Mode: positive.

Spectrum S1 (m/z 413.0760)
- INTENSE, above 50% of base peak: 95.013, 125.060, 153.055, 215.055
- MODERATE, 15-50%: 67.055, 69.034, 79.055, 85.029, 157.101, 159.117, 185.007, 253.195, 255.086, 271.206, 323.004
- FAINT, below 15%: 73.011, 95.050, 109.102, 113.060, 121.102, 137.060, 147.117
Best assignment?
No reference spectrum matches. No confident formula. Low-mass fragments fit 159.117 C12H15+, 157.101 C12H13+, 153.055 C8H9O3+, 147.117 C11H15+, 137.060 C8H9O2+, 125.060 C7H9O2+, 121.102 C9H13+, 113.060 C6H9O2+, 95.050 C6H7O+. Energy setting: 27.5.

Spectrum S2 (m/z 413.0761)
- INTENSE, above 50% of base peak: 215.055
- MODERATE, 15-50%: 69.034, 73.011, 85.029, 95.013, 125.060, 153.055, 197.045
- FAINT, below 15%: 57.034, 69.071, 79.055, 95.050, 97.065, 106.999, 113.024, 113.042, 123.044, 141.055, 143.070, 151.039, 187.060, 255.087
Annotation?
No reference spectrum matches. No confident formula. Low-mass fragments fit 153.055 C8H9O3+, 143.070 C7H11O3+, 125.060 C7H9O2+, 123.044 C7H7O2+, 97.065 C6H9O+, 95.050 C6H7O+. Energy setting: 27.5.

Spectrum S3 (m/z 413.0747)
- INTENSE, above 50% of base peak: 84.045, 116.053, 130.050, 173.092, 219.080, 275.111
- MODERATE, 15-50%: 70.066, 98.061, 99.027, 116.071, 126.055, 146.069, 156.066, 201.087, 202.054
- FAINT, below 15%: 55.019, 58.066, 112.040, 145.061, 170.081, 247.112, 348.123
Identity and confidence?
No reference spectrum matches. No confident formula. Low-mass fragments fit 173.092 C7H13N2O3+, 170.081 C8H12NO3+, 156.066 C7H10NO3+, 145.061 C5H9N2O3+, 130.050 C5H8NO3+, 126.055 C6H8NO2+, 116.071 C5H10NO2+, 112.040 C5H6NO2+, 98.061 C5H8NO+. Energy setting: 27.5.

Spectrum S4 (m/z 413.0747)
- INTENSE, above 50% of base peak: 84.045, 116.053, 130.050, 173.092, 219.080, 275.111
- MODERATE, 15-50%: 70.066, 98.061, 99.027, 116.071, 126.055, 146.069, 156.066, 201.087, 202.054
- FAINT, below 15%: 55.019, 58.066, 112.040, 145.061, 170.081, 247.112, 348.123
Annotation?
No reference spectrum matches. No confident formula. Low-mass fragments fit 173.092 C7H13N2O3+, 170.081 C8H12NO3+, 156.066 C7H10NO3+, 145.061 C5H9N2O3+, 130.050 C5H8NO3+, 126.055 C6H8NO2+, 116.071 C5H10NO2+, 112.040 C5H6NO2+, 98.061 C5H8NO+. Energy setting: 27.5.

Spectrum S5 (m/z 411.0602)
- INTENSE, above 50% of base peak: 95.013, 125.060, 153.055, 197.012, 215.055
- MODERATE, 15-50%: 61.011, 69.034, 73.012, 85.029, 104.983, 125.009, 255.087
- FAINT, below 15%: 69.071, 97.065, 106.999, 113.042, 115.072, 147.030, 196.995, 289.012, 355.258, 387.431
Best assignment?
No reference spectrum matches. No confident formula. Low-mass fragments fit 153.055 C8H9O3+, 125.060 C7H9O2+, 97.065 C6H9O+, 95.013 C5H3O2+. Energy setting: 27.5.

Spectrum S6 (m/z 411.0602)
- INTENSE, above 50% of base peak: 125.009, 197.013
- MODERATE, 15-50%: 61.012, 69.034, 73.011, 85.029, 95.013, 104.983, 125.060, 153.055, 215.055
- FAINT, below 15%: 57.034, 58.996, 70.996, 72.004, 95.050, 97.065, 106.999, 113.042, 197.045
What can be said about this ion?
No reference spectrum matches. No confident formula. Low-mass fragments fit 153.055 C8H9O3+, 125.060 C7H9O2+, 97.065 C6H9O+, 95.050 C6H7O+, 95.013 C5H3O2+. Energy setting: 27.5.

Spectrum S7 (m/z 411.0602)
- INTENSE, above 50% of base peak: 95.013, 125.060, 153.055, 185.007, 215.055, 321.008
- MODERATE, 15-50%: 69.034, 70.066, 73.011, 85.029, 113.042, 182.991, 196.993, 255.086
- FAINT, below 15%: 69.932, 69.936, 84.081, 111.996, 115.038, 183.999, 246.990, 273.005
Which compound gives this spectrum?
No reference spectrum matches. Tentative formulas, best first: C15H15N4O8S+ (73% of fragment height). Low-mass fragments fit 153.055 C8H9O3+, 125.060 C7H9O2+, 95.013 C5H3O2+. Energy setting: 27.5.

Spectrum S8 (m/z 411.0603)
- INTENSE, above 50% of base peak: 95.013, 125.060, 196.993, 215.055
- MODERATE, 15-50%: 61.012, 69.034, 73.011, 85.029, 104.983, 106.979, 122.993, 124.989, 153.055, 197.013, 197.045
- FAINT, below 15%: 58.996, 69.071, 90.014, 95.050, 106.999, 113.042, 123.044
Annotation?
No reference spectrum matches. No confident formula. Low-mass fragments fit 153.055 C8H9O3+, 125.060 C7H9O2+, 123.044 C7H7O2+. Energy setting: 27.5.

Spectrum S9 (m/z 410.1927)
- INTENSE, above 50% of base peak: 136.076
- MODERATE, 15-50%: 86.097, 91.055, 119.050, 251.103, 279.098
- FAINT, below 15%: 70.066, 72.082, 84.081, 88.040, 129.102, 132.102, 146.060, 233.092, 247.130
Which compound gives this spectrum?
[M+H]+ of C19H27N3O7; a weak lead is Tyr-Ile-Asp, CCC(C)C(NC(=O)C(N)Cc1ccc(O)cc1)C(=O)NC(CC(=O)O)C(=O)O or something close to it. Confidence 0.52. Energy setting: 27.5.
Peak assignments: 279.098: C13H15N2O5+ | 251.103: C12H15N2O4+ | 247.130: C10H19N2O5+ | 233.092: C12H13N2O3+ | 146.060: C9H8NO+ | 136.076: C8H10NO+ | 132.102: C6H14NO2+ | 129.102: C6H13N2O+ | 119.050: C8H7O+ | 91.055: C7H7+ | 88.040: C3H6NO2+ | 86.097: C5H12N+ | 84.081: C5H10N+ | 72.082: C4H10N+ | 70.066: C4H8N+

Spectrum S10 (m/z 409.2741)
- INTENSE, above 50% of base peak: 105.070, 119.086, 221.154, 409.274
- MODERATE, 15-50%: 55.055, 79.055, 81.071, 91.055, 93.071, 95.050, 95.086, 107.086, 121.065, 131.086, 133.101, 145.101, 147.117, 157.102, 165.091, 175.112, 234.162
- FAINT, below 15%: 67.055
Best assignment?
Ion C27H37O3+, likely [M+H]+ of C27H36O3; structure open. Confidence 0.80. Energy setting: 27.5.
Peak assignments: 409.274: precursor | 234.162: C15H22O2+• | 221.154: C14H21O2+ | 175.112: C12H15O+ | 165.091: C10H13O2+ | 157.102: C12H13+ | 147.117: C11H15+ | 145.101: C11H13+ | 133.101: C10H13+ | 131.086: C10H11+ | 121.065: C8H9O+ | 119.086: C9H11+ | 107.086: C8H11+ | 105.070: C8H9+ | 95.086: C7H11+ | 95.050: C6H7O+ | 93.071: C7H9+ | 91.055: C7H7+ | 81.071: C6H9+ | 79.055: C6H7+ | 67.055: C5H7+ | 55.055: C4H7+
Ranked candidates for C27H36O3 [M+H]+: Apo-10'-violaxanthal, CC(C=CC=O)=CC=CC=C(C)C=CC=C(C)C=CC12OC1(C)CC(O)CC2(C)C: 0.23 | CC(C=CC=O)=CC=CC=C(C)C=CC=C(C)C1C=C2C(C)(C)CC(O)CC2(C)O1 (in silico): 0.05 | CC(=O)CCCC(C)(C)C(=O)C=CC(C)=CC=CC(C)=CC=CC=C(C)C=CC=O: 0.03 | none of these: 0.69

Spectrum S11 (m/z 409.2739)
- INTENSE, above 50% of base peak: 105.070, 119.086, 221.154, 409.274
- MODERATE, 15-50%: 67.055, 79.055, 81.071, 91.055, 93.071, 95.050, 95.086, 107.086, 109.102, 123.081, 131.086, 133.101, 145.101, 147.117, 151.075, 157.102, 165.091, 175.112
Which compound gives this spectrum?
Ion C27H37O3+, likely [M+H]+ of C27H36O3; structure open. Class: Prenol lipids. Confidence 0.81. Energy setting: 27.5.
Peak assignments: 409.274: precursor | 221.154: C14H21O2+ | 175.112: C12H15O+ | 165.091: C10H13O2+ | 157.102: C12H13+ | 151.075: C9H11O2+ | 147.117: C11H15+ | 145.101: C11H13+ | 133.101: C10H13+ | 131.086: C10H11+ | 123.081: C8H11O+ | 119.086: C9H11+ | 109.102: C8H13+ | 107.086: C8H11+ | 105.070: C8H9+ | 95.086: C7H11+ | 95.050: C6H7O+ | 93.071: C7H9+ | 91.055: C7H7+ | 81.071: C6H9+ | 79.055: C6H7+ | 67.055: C5H7+
Ranked candidates for C27H36O3 [M+H]+: Apo-10'-violaxanthal, CC(C=CC=O)=CC=CC=C(C)C=CC=C(C)C=CC12OC1(C)CC(O)CC2(C)C: 0.23 | CC(C=CC=O)=CC=CC=C(C)C=CC=C(C)C1C=C2C(C)(C)CC(O)CC2(C)O1 (in silico): 0.05 | CC(=O)CCCC(C)(C)C(=O)C=CC(C)=CC=CC(C)=CC=CC=C(C)C=CC=O: 0.03 | none of these: 0.69

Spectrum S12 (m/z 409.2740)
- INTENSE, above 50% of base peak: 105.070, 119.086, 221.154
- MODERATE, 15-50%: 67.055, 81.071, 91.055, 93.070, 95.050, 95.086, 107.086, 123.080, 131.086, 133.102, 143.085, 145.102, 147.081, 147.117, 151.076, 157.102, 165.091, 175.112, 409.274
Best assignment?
Ion C27H37O3+, likely [M+H]+ of C27H36O3; structure open. Confidence 0.81. Energy setting: 27.5.
Peak assignments: 409.274: precursor | 221.154: C14H21O2+ | 175.112: C12H15O+ | 165.091: C10H13O2+ | 157.102: C12H13+ | 151.076: C9H11O2+ | 147.117: C11H15+ | 147.081: C10H11O+ | 145.102: C11H13+ | 143.085: C11H11+ | 133.102: C10H13+ | 131.086: C10H11+ | 123.080: C8H11O+ | 119.086: C9H11+ | 107.086: C8H11+ | 105.070: C8H9+ | 95.086: C7H11+ | 95.050: C6H7O+ | 93.070: C7H9+ | 91.055: C7H7+ | 81.071: C6H9+ | 67.055: C5H7+
Ranked candidates for C27H36O3 [M+H]+: Apo-10'-violaxanthal, CC(C=CC=O)=CC=CC=C(C)C=CC=C(C)C=CC12OC1(C)CC(O)CC2(C)C: 0.23 | CC(C=CC=O)=CC=CC=C(C)C=CC=C(C)C1C=C2C(C)(C)CC(O)CC2(C)O1 (in silico): 0.05 | CC(=O)CCCC(C)(C)C(=O)C=CC(C)=CC=CC(C)=CC=CC=C(C)C=CC=O: 0.03 | none of these: 0.69

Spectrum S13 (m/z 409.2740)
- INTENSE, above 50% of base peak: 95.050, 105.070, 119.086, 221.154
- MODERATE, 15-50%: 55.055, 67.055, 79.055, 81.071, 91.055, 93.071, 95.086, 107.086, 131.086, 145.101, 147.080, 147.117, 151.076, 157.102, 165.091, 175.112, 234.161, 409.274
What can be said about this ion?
Ion C27H37O3+, likely [M+H]+ of C27H36O3; structure open. Confidence 0.81. Energy setting: 27.5.
Peak assignments: 409.274: precursor | 234.161: C15H22O2+• | 221.154: C14H21O2+ | 175.112: C12H15O+ | 165.091: C10H13O2+ | 157.102: C12H13+ | 151.076: C9H11O2+ | 147.117: C11H15+ | 147.080: C10H11O+ | 145.101: C11H13+ | 131.086: C10H11+ | 119.086: C9H11+ | 107.086: C8H11+ | 105.070: C8H9+ | 95.086: C7H11+ | 95.050: C6H7O+ | 93.071: C7H9+ | 91.055: C7H7+ | 81.071: C6H9+ | 79.055: C6H7+ | 67.055: C5H7+ | 55.055: C4H7+
Ranked candidates for C27H36O3 [M+H]+: Apo-10'-violaxanthal, CC(C=CC=O)=CC=CC=C(C)C=CC=C(C)C=CC12OC1(C)CC(O)CC2(C)C: 0.23 | CC(C=CC=O)=CC=CC=C(C)C=CC=C(C)C1C=C2C(C)(C)CC(O)CC2(C)O1 (in silico): 0.05 | CC(=O)CCCC(C)(C)C(=O)C=CC(C)=CC=CC(C)=CC=CC=C(C)C=CC=O: 0.03 | none of these: 0.69

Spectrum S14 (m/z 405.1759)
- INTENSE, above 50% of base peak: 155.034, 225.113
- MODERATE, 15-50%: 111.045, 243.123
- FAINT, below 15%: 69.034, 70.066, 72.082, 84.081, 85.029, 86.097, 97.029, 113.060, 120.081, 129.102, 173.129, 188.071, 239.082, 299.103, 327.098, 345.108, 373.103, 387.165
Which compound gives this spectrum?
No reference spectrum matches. No confident formula. Mass differences fit H2O to 387.165, C6H10O5 to 243.123, C6H12O6 to 225.113. Low-mass fragments fit 173.129 C8H17N2O2+, 155.034 C7H7O4+, 129.102 C6H13N2O+, 120.081 C8H10N+, 113.060 C6H9O2+, 111.045 C6H7O2+, 97.029 C5H5O2+. Energy setting: 27.5.

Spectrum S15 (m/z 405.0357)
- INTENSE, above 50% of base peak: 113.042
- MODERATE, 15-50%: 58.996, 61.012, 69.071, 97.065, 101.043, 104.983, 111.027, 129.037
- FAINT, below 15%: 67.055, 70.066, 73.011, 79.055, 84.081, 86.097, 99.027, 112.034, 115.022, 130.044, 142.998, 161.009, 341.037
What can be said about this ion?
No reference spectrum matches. No confident formula. Low-mass fragments fit 97.065 C6H9O+. Energy setting: 27.5.

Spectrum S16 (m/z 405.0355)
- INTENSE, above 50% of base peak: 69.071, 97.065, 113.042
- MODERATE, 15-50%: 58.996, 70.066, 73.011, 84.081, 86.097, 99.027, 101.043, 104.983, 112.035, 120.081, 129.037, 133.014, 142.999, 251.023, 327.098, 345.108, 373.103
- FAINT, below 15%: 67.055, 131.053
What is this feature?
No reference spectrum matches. No confident formula. Low-mass fragments fit 120.081 C8H10N+, 97.065 C6H9O+, 86.097 C5H12N+. Commonly read as 120.081 (phenylalanine immonium), 86.097 (leucine or isoleucine immonium), though other structures fit. Energy setting: 27.5.

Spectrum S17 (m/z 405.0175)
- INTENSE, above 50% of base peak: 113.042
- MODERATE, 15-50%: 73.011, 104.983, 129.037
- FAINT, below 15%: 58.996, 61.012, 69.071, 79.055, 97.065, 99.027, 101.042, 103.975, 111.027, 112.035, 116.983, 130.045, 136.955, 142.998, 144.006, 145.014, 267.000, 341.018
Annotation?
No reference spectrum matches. Tentative formulas, best first: C12H13N4O8S2+ (73% of fragment height). Low-mass fragments fit 97.065 C6H9O+. Energy setting: 27.5.

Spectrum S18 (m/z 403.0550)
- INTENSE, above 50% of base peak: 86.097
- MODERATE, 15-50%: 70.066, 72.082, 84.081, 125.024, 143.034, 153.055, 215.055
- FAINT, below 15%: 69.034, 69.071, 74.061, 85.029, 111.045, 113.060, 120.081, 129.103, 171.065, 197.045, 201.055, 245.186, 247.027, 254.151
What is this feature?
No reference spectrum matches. No confident formula. Low-mass fragments fit 153.055 C8H9O3+, 143.034 C6H7O4+, 129.103 C6H13N2O+, 125.024 C6H5O3+, 120.081 C8H10N+, 113.060 C6H9O2+. Energy setting: 27.5.

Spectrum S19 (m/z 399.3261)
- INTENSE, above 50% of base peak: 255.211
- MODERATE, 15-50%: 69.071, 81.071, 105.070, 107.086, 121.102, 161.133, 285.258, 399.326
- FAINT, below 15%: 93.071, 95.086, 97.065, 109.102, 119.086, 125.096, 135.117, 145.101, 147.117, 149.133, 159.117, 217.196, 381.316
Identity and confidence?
Ion C27H43O2+, likely [M+H]+ of C27H42O2; structure open. Class: Prenol lipids. Confidence 0.81. Energy setting: 27.5.
Peak assignments: 399.326: precursor | 381.316: C27H41O+ loss of H2O | 285.258: C21H33+ | 255.211: C19H27+ | 217.196: C16H25+ | 161.133: C12H17+ | 159.117: C12H15+ | 149.133: C11H17+ | 147.117: C11H15+ | 145.101: C11H13+ | 135.117: C10H15+ | 125.096: C8H13O+ | 121.102: C9H13+ | 119.086: C9H11+ | 109.102: C8H13+ | 107.086: C8H11+ | 105.070: C8H9+ | 97.065: C6H9O+ | 95.086: C7H11+ | 93.071: C7H9+ | 81.071: C6H9+ | 69.071: C5H9+
Ranked candidates: CC1CCC2(OC1)OC1C=C3C4CCC5CCCCC5(C)C4CCC3(C)C1C2C as [M+H]+: 0.30 | Tigogenin, CC1CCC2(OC1)OC1CC3C4CCC5CC(O)CCC5(C)C4CCC3(C)C1C2C as [M+H-H2O]+: 0.20 | CC1C2C(CC3C4CC=C5CCCCC5(C)C4CCC32C)OC12CCC(C)(C)O2 as [M+H]+: 0.03 | none of these: 0.47

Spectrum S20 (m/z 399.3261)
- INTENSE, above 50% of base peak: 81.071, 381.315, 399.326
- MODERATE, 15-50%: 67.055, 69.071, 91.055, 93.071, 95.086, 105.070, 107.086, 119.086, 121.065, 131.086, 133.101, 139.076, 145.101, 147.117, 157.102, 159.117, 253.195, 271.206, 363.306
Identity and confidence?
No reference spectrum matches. No confident formula. Mass differences fit H2O to 381.315, 2 H2O to 363.306. Low-mass fragments fit 159.117 C12H15+, 157.102 C12H13+, 147.117 C11H15+, 145.101 C11H13+, 139.076 C8H11O2+, 133.101 C10H13+, 131.086 C10H11+, 121.065 C8H9O+, 119.086 C9H11+, 107.086 C8H11+, 105.070 C8H9+, 95.086 C7H11+. Energy setting: 27.5.

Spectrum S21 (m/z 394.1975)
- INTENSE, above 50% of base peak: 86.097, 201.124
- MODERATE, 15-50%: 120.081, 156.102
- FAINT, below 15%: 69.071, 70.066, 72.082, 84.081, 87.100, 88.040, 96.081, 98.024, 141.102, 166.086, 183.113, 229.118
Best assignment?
[M+H]+ of C19H27N3O6; a weak lead is Asp-Ile-Phe, CCC(C)C(NC(=O)C(N)CC(=O)O)C(=O)NC(Cc1ccccc1)C(=O)O or something close to it. Class: Polypeptides. Confidence 0.50. Energy setting: 27.5.
Peak assignments: 229.118: C10H17N2O4+ | 201.124: C9H17N2O3+ | 183.113: C9H15N2O2+ | 166.086: C9H12NO2+ | 156.102: C8H14NO2+ | 141.102: C7H13N2O+ | 120.081: C8H10N+ | 98.024: C4H4NO2+ | 96.081: C6H10N+ | 88.040: C3H6NO2+ | 86.097: C5H12N+ | 84.081: C5H10N+ | 72.082: C4H10N+ | 70.066: C4H8N+ | 69.071: C5H9+
Ranked candidates for C19H27N3O6 [M+H]+: Asp-Ile-Phe, CCC(C)C(NC(=O)C(N)CC(=O)O)C(=O)NC(Cc1ccccc1)C(=O)O: 0.50 | Asp-Leu-Phe, CC(C)CC(NC(=O)C(N)CC(=O)O)C(=O)NC(Cc1ccccc1)C(=O)O: 0.07 | none of these: 0.43

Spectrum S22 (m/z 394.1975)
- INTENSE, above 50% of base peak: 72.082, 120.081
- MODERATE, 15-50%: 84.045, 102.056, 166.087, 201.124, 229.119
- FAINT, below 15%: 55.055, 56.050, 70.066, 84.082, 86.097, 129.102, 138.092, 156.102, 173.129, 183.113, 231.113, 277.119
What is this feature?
[M+H]+ of C19H27N3O6; a weak lead is Val-Glu-Phe, CC(C)C(N)C(=O)NC(CCC(=O)O)C(=O)NC(Cc1ccccc1)C(=O)O or something close to it. Class: Carboxylic acids and derivatives. Confidence 0.70. Energy setting: 27.5.
Peak assignments: 277.119: C14H17N2O4+ | 231.113: C13H15N2O2+ | 229.119: C10H17N2O4+ | 201.124: C9H17N2O3+ | 183.113: C9H15N2O2+ | 173.129: C8H17N2O2+ | 166.087: C9H12NO2+ | 156.102: C8H14NO2+ | 138.092: C8H12NO+ | 129.102: C6H13N2O+ | 120.081: C8H10N+ | 102.056: C4H8NO2+ | 86.097: C5H12N+ | 84.082: C5H10N+ | 84.045: C4H6NO+ | 72.082: C4H10N+ | 70.066: C4H8N+ | 56.050: C3H6N+ | 55.055: C4H7+
Ranked candidates for C19H27N3O6 [M+H]+: Val-Glu-Phe, CC(C)C(N)C(=O)NC(CCC(=O)O)C(=O)NC(Cc1ccccc1)C(=O)O: 0.70 | none of these: 0.30

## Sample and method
Source given for the study: Allium macrostemon
Mass spectrometer: Q Exactive
Title: Reference metabolome of Allium macrostemon, several tissues, redundant spectra removed
